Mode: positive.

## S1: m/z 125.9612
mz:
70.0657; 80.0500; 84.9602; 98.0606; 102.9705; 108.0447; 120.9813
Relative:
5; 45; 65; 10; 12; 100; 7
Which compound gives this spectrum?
No formula scored well. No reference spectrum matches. It comes off at 190 s.

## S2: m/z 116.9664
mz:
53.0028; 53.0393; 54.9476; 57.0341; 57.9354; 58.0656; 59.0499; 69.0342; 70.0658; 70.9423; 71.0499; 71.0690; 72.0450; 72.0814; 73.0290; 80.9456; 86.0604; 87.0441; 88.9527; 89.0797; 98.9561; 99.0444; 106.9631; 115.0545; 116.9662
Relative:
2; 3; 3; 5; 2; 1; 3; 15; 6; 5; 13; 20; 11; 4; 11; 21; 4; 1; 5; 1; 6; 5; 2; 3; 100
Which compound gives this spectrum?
Losses from the precursor: H2O to 98.9561, 2 H2O to 80.9456. No formula scored well. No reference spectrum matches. It comes off at 191 s.

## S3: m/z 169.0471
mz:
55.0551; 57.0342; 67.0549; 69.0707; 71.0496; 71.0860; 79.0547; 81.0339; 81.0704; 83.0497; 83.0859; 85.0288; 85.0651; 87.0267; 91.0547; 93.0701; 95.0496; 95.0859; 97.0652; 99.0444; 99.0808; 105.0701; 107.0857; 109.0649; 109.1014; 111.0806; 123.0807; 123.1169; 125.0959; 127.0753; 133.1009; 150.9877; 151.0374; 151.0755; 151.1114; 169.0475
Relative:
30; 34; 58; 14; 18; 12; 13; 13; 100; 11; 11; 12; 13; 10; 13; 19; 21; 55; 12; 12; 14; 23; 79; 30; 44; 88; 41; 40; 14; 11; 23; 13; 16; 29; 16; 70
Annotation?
Tentative composition C6H10NaO4+. It comes off at 197 s.

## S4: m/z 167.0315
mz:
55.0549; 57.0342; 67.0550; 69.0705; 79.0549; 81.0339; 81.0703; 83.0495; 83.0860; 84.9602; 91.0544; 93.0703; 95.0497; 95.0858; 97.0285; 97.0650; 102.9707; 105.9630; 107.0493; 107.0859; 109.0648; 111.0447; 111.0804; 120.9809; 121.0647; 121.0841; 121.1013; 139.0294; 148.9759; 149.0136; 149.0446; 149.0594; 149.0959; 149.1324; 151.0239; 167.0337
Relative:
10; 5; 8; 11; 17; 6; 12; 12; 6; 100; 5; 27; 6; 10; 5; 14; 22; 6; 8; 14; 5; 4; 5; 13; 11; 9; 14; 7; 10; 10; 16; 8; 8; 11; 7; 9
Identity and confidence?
Tentative composition C6H8NaO4+. This ion alone may not settle the call. Much of the strong signal is not assigned to this ion. It comes off at 202 s.

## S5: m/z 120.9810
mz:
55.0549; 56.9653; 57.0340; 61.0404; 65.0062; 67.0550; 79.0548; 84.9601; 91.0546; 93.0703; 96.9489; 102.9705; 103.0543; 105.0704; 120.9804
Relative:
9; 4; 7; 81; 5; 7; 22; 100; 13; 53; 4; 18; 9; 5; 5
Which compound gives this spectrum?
Losses from the precursor: H2O to 102.9705, 2 H2O to 84.9601. No formula scored well. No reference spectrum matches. It comes off at 188 s.

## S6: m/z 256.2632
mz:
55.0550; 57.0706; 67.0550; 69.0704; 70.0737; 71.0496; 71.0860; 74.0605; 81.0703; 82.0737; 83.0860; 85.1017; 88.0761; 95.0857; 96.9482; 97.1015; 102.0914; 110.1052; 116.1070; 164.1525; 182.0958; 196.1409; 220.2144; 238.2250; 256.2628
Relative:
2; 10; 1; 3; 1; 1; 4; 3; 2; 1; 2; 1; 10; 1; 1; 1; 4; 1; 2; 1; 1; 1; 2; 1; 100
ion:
C4H7+; C4H9+; C5H7+; C5H9+; -; C4H7O+; C5H11+; C3H8NO+; C6H9+; -; C6H11+; C6H13+; C4H10NO+; C7H11+; -; C7H13+; C5H12NO+; -; C6H14NO+; -; -; -; -; -; precursor
What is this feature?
[M+H]+ of C16H33NO; probably Palmitamide, CCCCCCCCCCCCCCCC(N)=O or a near isomer. Class: Fatty Acyls. Estimated probability 0.86. It comes off at 200 s.
Structure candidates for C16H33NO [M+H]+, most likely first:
- Palmitamide, CCCCCCCCCCCCCCCC(N)=O: 0.43
- something else: 0.57

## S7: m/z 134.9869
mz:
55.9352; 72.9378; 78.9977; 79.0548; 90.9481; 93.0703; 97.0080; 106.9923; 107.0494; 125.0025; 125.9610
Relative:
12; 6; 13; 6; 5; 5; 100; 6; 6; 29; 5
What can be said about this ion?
No formula scored well. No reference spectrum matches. It comes off at 199 s.

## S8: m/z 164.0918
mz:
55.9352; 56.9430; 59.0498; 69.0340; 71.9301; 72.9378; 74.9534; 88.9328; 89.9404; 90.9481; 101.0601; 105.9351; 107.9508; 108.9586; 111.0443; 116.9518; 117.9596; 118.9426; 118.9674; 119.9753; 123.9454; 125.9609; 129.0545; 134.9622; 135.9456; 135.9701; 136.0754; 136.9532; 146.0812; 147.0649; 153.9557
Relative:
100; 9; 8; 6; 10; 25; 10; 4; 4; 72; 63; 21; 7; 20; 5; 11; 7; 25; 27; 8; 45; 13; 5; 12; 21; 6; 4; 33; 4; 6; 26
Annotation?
C6H14NO4+; most likely C6H10O4 as [M+NH4]+. No structure assigned. Much of the strong signal is not assigned to this ion. It comes off at 198 s.

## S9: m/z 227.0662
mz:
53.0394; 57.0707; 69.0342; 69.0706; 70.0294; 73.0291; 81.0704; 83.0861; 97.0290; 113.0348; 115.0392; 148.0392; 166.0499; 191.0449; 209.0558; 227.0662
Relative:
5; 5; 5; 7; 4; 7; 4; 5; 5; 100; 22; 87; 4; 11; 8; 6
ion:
C4H5+; -; C4H5O+; C5H9+; C3H4NO+; C3H5O2+; C6H9+; C6H11+; C5H5O2+; C4H5N2O2+; -; C8H6NO2+; C8H8NO3+; C9H7N2O3+; C9H9N2O4+; precursor
Best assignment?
C9H11N2O5+; most likely C9H10N2O5 as [M+H]+. No structure assigned. Estimated probability 0.78. It comes off at 194 s.
Structure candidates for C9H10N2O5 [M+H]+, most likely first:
- O=c1ccn(C2=CC(O)C(CO)O2)c(=O)[nH]1: 0.16
- O=c1ccn(C2OC(CO)=CC2O)c(=O)[nH]1: 0.12
- O=c1ccn2c(n1)OCC1OC2C(O)C1O: 0.04
- O=c1ccn2c(n1)OC1C(CO)OC2C1O: 0.03
- something else: 0.65

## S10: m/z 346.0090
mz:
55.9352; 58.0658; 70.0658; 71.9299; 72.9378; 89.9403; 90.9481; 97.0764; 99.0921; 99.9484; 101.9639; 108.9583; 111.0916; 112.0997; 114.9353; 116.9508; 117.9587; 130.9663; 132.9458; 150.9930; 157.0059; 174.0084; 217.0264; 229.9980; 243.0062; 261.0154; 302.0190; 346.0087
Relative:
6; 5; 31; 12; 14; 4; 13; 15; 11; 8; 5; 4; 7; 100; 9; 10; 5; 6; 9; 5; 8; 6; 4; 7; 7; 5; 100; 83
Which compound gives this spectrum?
Likely iron adduct ion: FeC10H14N2O8+. Estimated probability 0.67. It comes off at 188 s.

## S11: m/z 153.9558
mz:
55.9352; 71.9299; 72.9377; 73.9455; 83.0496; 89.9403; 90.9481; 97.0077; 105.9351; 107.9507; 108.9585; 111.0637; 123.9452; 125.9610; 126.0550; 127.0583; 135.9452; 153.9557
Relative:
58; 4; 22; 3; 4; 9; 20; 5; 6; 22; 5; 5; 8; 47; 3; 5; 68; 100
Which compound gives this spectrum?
Likely iron adduct ion: FeC2H5NO2Na+. Estimated probability 0.97. It comes off at 187 s.

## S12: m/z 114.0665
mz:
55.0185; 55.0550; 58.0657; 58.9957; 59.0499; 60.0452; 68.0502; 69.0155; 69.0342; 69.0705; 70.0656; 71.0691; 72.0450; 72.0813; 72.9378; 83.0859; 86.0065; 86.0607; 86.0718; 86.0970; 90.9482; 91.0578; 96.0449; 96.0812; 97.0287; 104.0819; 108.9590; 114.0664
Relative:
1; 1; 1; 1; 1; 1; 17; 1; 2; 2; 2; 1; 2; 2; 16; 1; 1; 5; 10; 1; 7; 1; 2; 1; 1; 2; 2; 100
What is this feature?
Tentative composition C4H8N3O+. It comes off at 205 s.

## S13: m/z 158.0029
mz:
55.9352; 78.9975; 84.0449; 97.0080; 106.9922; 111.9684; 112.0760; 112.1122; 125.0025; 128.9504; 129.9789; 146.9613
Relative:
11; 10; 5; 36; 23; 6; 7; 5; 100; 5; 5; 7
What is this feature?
No formula scored well. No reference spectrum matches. It comes off at 198 s.

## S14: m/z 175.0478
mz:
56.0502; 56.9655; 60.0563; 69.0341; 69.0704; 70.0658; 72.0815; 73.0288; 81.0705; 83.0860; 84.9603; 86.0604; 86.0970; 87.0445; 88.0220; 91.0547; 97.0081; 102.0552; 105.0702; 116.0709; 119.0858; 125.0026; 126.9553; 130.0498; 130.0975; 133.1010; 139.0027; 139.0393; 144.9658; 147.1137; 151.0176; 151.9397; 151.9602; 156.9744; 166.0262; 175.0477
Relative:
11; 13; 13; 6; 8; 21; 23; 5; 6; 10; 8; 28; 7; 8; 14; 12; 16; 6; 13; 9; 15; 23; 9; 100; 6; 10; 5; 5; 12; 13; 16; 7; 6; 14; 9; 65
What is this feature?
Tentative composition C7H8N2NaO2+. This ion alone may not settle the call. It comes off at 191 s.

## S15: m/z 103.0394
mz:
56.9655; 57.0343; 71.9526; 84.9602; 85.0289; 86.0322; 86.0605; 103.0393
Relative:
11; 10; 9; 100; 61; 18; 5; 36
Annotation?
C4H7O3+; most likely C4H6O3 as [M+H]+. No structure assigned. Much of the strong signal is not assigned to this ion. It comes off at 190 s.

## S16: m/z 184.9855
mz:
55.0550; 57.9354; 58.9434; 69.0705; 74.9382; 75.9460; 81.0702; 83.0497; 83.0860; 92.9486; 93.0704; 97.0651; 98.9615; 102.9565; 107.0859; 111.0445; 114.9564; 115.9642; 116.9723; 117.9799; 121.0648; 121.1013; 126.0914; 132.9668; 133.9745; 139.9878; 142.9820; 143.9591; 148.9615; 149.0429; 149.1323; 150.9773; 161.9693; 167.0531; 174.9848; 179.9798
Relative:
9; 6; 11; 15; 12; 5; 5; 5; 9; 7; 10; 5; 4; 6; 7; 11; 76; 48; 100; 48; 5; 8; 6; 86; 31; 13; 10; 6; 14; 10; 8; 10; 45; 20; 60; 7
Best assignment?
Reads as inorganic or metal-containing ion. Estimated probability 0.80. It comes off at 191 s.

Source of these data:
Source: Homo sapiens
Mass spectrometer: Q Exactive Plus
Study design: Demo dataset from two patients with COVID-19, prepared for a feature-based molecular networking workshop.
Sample metadata: clinical group: COVID-19
Title: R COV01 Demo Datasets Workshop GNPS FBMN Patients 17 and 18
Tags: COVID
Accession: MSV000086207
